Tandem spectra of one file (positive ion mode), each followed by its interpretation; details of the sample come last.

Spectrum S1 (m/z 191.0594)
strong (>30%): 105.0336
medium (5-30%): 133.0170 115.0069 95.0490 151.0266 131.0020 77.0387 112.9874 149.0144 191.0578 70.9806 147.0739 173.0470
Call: Formula candidates: C8H12KN2O+ (score 0.12, explains 68%). It comes off at 273 s.

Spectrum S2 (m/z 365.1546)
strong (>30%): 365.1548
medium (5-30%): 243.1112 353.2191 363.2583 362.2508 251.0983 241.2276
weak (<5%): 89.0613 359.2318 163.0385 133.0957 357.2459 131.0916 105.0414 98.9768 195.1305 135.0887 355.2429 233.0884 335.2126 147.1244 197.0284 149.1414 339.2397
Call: By mass alone: 149.1414 C5H17N4O+, 147.1244 C5H15N4O+, 133.0957 C5H13N2O2+, 89.0613 C4H9O2+. Commonly read as 89.0613 (polyethylene glycol unit), though other structures fit. It comes off at 425 s.

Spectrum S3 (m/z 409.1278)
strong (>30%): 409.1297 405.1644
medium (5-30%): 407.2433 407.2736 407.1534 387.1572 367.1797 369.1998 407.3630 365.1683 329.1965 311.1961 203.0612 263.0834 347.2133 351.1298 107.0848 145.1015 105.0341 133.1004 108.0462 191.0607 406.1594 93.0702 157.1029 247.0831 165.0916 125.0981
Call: By mass alone: 125.0981 C8H13O+. It comes off at 381 s.

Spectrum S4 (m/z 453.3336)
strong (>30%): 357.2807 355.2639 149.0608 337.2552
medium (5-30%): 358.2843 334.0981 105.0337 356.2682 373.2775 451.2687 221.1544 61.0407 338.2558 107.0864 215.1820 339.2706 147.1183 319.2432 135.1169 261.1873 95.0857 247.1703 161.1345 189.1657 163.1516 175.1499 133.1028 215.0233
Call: Formula candidates: C25H45N2O5+ (score 0.19, explains 90%); C30H45O3+ (score 0.16, explains 82%). By mass alone: 107.0864 C8H11+. It comes off at 362 s.

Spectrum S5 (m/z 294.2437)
strong (>30%): 224.2021 [C14H26NO+ (loss of C4H6O)]
medium (5-30%): 225.2040 154.1211 [C9H16NO+ (loss of C9H16O)] 234.2232 [C16H28N+ (loss of C2H4O2)] 93.0710 [C7H9+] 95.0840 [C7H11+ (loss of C11H21NO2)] 215.0243 276.2318 [C18H30NO+ (loss of H2O)] 121.1011 [C9H13+ (loss of C9H19NO2)] 135.1174 [C10H15+ (loss of C8H17NO2)]
weak (<5%): 109.1016 [C8H13+ (loss of C10H19NO2)] 81.0698 [C6H9+] 107.0849 [C8H11+ (loss of C10H21NO2)] 294.2429 [C18H32NO2+ (precursor)] 151.1132 [C10H15O+ (loss of C8H17NO)] 119.0864 [C9H11+ (loss of C9H21NO2)] 197.0156 166.1239 79.0538 133.1028 147.1171 149.1328 91.0544 131.0849 83.0858 133.0636 97.1018
Call: Ion formula C18H32NO2+; adduct and structure open. A better scan would help confirm this. Confidence 0.95. It comes off at 329 s.

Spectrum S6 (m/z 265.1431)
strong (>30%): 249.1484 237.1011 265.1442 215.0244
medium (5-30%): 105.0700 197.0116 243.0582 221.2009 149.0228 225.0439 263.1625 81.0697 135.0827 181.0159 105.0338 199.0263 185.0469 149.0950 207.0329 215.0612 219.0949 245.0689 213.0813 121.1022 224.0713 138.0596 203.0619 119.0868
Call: Tentative composition C15H21O4+. Some main peaks are unassigned, so the spectrum may be mixed. It comes off at 311 s.

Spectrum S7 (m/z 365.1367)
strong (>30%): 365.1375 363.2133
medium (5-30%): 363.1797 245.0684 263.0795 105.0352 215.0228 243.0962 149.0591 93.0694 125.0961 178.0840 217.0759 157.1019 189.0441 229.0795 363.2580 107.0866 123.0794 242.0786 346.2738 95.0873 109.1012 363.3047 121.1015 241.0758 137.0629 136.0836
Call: By mass alone: 107.0866 C8H11+, 95.0873 C7H11+. It comes off at 317 s.

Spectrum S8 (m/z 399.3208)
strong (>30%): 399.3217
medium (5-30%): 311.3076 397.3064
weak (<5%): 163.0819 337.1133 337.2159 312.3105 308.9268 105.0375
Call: Formula candidates: C22H43N2O4+ (score 0.18, explains 53%). It comes off at 483 s.

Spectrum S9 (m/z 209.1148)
strong (>30%): 105.0335 [C7H5O+ (loss of C5H12O2)] 149.0601 [C9H9O2+ (loss of C3H8O)]
medium (5-30%): 174.9858 95.0502 [C6H7O+ (loss of C6H10O2)] 106.0377
weak (<5%): 184.9706 156.9745 77.0394 107.0864 138.9629 105.0668 99.0444 119.0873
Call: C12H17O3+; most likely C12H16O3 as [M+H]+. No structure assigned. A better scan would help confirm this. Confidence 0.88. It comes off at 242 s.
Chance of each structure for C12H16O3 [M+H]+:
  2-propoxyethyl benzoate, CCCOCCOC(=O)c1ccccc1 (0.39)
  2-propan-2-yloxyethyl benzoate, CC(C)OCCOC(=O)c1ccccc1 (0.14)
  none of these (0.47)

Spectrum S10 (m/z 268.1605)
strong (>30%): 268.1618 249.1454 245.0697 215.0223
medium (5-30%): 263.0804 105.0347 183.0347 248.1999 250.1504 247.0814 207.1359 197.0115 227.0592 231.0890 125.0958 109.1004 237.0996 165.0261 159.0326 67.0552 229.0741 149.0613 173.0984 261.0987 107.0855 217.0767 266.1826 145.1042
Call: By mass alone: 67.0552 C5H7+. It comes off at 286 s.

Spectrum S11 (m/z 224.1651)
strong (>30%): 134.0964 [C9H12N+ (loss of C4H10O2)]
medium (5-30%): 146.0964 [C10H12N+ (loss of C3H10O2)] 119.0724 117.0694 [C9H9+ (loss of C4H13NO2)] 107.0850 [C8H11+ (loss of C5H11NO2)] 135.1006 93.0696 [C7H9+ (loss of C6H13NO2)] 188.1434 [C13H18N+ (loss of 2 H2O)] 120.0801 [C8H10N+ (loss of C5H12O2)] 94.0653 [C6H8N+ (loss of C7H14O2)] 206.1550 [C13H20NO+ (loss of H2O)] 132.0808 145.0885
weak (<5%): 118.0655 [C8H8N+ (loss of C5H14O2)] 91.0542 [C7H7+ (loss of C6H15NO2)] 105.0443 108.0809 131.0740 121.0881 143.1077 105.0688 122.0969 173.1190 125.0967
Call: C13H22NO2+; most likely C13H21NO2 as [M+H]+. No structure assigned. A better scan would help confirm this. Confidence 0.85. It comes off at 270 s.

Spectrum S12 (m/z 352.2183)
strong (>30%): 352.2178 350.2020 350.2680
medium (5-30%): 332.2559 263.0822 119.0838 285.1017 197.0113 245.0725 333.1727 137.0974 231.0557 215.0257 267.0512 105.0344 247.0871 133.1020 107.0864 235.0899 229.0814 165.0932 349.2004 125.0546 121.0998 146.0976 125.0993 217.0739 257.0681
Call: By mass alone: 107.0864 C8H11+. It comes off at 298 s.

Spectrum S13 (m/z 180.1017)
strong (>30%): 134.0964 [C9H12N+ (loss of CH2O2)] 121.0881 120.0801 [C8H10N+ (loss of C2H4O2)] 106.0643 [C7H8N+ (loss of C3H6O2)]
medium (5-30%): 178.1589 147.0678 119.0728 162.0909 [C10H12NO+ (loss of H2O)] 94.0653 [C6H8N+ (loss of C4H6O2)] 118.0646 [C8H8N+ (loss of C2H6O2)] 91.0532 [C7H7+ (loss of C3H7NO2)] 117.0683 [C9H9+ (loss of CH5NO2)] 146.0592 [C9H8NO+ (loss of CH6O)] 107.0720 135.1006 107.0831 115.0535 [C9H7+ (loss of CH7NO2)] 105.0698 [C8H9+ (loss of C2H5NO2)] 132.0806 [C9H10N+ (loss of CH4O2)] 105.0436 93.0688 [C7H9+ (loss of C3H5NO2)] 174.9859 79.0541 [C6H7+ (loss of C4H7NO2)]
weak (<5%): 122.0926 180.1032 [C10H14NO2+ (precursor)] 80.0508 144.0818
Call: C10H14NO2+; most likely C10H13NO2 as [M+H]+. No structure assigned. A better scan would help confirm this. Confidence 0.84. It comes off at 218 s.

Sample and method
Organism: Homo sapiens
Acquired on: impact
Method: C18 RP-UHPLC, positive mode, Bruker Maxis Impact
Material: Urine
Project: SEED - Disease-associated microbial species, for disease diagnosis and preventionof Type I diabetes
